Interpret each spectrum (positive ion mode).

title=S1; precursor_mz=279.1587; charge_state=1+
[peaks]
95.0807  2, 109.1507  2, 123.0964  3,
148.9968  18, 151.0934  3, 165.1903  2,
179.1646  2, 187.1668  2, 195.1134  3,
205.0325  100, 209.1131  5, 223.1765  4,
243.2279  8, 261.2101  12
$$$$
Composition C16H23O4+; not identified further. A better scan would help confirm this. Some main peaks are unassigned, so the spectrum may be mixed. Observed at 437 s.

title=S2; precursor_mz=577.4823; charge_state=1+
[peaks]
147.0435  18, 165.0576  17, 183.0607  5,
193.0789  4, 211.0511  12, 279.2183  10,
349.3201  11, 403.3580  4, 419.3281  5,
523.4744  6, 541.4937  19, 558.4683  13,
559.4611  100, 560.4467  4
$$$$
Best ion formula, uncertain: C36H65O5+. A better scan would help confirm this. Some main peaks are unassigned, so the spectrum may be mixed. Observed at 450 s.

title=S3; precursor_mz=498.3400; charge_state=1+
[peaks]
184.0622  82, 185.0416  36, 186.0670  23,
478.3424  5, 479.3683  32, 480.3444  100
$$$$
Best ion formula, uncertain: C27H48NO7+. A better scan would help confirm this. Some main peaks are unassigned, so the spectrum may be mixed. Observed at 439 s.

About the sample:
Organism: Homo sapiens
MS platform: LTQ Velos ETD
Study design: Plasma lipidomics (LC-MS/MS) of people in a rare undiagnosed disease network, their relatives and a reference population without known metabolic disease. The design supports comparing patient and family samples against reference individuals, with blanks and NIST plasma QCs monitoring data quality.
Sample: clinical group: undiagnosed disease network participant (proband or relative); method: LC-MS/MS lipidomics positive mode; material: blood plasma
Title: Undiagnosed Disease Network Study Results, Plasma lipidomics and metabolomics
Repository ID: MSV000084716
